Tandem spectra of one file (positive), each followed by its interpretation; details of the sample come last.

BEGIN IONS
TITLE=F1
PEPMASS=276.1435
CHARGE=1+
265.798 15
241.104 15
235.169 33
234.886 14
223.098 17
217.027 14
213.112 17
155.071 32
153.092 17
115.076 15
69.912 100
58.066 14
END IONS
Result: Composition C12H22NO6+; not identified further. A better scan would help confirm this. Much of the strong signal is not assigned to this ion. It comes off at 366 s. Energy setting: 30.

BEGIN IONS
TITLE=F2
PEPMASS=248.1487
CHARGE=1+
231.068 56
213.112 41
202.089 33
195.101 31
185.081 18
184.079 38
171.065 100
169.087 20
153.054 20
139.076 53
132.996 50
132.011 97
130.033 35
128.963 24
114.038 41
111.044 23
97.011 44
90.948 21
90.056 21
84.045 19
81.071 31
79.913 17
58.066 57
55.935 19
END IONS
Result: Composition C11H22NO5+; not identified further. A better scan would help confirm this. It comes off at 368 s. Energy setting: 30.

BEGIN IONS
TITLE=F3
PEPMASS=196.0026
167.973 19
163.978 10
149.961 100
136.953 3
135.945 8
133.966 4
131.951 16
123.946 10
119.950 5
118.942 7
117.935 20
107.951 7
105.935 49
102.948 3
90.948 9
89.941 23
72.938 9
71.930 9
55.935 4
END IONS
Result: Reads as inorganic or metal-containing ion. Confidence 0.80. It comes off at 368 s. Energy setting: 30.

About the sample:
Source: Homo sapiens
Instrument: Agilent 6545 QTOF
Preparation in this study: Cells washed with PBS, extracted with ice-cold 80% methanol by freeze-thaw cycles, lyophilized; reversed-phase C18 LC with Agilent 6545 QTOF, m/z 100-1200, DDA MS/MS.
Material: breast cancer cells
Extract: 80% methanol
Strain: MDA-MB-231
Genotype: KDM2B knockdown (shKDM2B)
Sample: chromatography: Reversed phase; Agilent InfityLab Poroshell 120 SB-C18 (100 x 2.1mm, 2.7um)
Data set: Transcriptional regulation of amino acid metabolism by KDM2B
